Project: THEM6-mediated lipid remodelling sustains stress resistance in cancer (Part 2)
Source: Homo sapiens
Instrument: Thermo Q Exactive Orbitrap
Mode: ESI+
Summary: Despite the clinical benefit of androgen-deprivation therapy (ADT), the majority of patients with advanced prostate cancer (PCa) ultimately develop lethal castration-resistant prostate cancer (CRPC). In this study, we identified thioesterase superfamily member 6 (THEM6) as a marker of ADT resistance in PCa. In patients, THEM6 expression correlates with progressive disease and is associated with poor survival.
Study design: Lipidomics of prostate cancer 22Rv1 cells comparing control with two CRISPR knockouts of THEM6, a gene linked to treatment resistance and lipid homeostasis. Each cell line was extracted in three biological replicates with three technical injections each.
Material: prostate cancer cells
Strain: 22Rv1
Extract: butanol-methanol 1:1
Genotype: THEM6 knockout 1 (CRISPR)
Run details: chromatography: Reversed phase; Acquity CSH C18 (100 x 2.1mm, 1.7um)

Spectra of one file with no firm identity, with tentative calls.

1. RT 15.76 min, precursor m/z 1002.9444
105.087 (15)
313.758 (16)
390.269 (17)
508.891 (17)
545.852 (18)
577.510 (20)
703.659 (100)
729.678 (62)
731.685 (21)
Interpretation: Tentatively CCCCCCCC=CC(CCCCCCCC(=O)OCC(C=CCCCCCCC)CCCCCCCC(=O)OCC(CC)CCCC)COC(=O)CCCCCCCCCCCCCCCCC or a related isomer (C64H120O6, [M+NH4]+). (p = 0.51).
Peaks:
  729.678 C48H89O4+
  703.659 C46H87O4+

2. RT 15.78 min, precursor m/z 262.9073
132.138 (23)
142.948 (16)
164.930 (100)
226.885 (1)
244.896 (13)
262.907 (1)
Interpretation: Reads as inorganic or metal-containing ion. (p = 0.80)

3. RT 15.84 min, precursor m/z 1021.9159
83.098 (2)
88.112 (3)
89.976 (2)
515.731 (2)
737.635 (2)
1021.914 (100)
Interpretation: The ion is C65H122NaO6+. This ion alone may not settle the call.

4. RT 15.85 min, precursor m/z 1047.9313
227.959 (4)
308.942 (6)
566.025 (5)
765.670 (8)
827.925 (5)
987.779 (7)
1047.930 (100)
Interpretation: The ion is C67H124NaO6+. This ion alone may not settle the call.

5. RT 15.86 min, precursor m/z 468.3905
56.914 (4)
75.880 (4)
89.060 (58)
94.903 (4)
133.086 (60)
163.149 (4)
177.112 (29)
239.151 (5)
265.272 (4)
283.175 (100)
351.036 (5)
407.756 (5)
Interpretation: C24H54NO7+; most likely C24H50O7 as [M+NH4]+. No structure assigned. Likely class: Organooxygen compounds. (p = 0.82).
Peaks:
  283.175 C12H27O7+
  163.149 C12H19+
Ranked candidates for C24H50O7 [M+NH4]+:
  Hexaethylene glycol monododecyl ether, CCCCCCCCCCCCOCCOCCOCCOCCOCCOCCO, p=0.38
  CCCCCCCCCCC(C)OCCOCCOCCOCCOCCOCCO (in silico), p=0.05
  something else, p=0.57

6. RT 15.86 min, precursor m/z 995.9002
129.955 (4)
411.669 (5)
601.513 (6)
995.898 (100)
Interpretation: The ion is C63H120NaO6+. This ion alone may not settle the call.

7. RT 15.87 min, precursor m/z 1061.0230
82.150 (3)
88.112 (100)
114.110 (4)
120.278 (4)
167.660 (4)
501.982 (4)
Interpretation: Tentative composition C68H134NO6+. (p = 0.81)

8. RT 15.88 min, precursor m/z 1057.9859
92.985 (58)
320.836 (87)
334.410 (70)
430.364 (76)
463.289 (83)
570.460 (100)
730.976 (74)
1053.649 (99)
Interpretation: The ion is C67H129N2O6+. This ion alone may not settle the call. Much of the strong signal is not assigned to this ion.

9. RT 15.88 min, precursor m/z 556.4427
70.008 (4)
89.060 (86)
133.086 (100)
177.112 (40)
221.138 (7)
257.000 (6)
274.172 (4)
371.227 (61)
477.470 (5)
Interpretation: [M+NH4]+ of C28H58O9; probably Octaethylene glycol monododecyl ether, CCCCCCCCCCCCOCCOCCOCCOCCOCCOCCOCCOCCO or a near isomer. (p = 0.75).
Peaks:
  371.227 C16H35O9+
  221.138 C10H21O5+
  177.112 C8H17O4+
  133.086 C6H13O3+
  89.060 C4H9O2+
Ranked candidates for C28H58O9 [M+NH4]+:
  Octaethylene glycol monododecyl ether, CCCCCCCCCCCCOCCOCCOCCOCCOCCOCCOCCOCCO, p=0.75
  something else, p=0.25

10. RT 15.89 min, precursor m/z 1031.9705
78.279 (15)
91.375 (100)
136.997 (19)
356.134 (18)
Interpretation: The ion is C65H127N2O6+. This ion alone may not settle the call. Much of the strong signal is not assigned to this ion.

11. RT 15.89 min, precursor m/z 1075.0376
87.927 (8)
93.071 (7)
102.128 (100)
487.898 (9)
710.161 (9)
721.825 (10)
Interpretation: Tentative composition C69H136NO6+. (p = 0.72)

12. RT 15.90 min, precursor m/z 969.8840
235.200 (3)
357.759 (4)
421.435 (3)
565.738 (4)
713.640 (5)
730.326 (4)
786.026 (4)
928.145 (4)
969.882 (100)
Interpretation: The ion is C61H118NaO6+. This ion alone may not settle the call.

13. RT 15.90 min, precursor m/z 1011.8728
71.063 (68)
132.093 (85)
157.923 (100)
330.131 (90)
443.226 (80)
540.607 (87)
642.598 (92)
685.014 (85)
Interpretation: The ion is C63H120KO6+. This ion alone may not settle the call. Much of the strong signal is not assigned to this ion.

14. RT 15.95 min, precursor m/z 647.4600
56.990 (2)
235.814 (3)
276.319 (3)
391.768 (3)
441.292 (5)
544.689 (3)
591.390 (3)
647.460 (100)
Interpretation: Likely Irgafos 168, CC(C)(C)c1ccc(OP(Oc2ccc(C(C)(C)C)cc2C(C)(C)C)Oc2ccc(C(C)(C)C)cc2C(C)(C)C)c(C(C)(C)C)c1 (C42H63O3P, [M+H]+).

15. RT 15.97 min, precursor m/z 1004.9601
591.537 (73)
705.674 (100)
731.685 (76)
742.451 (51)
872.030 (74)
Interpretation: Tentative composition C64H126NO6+.
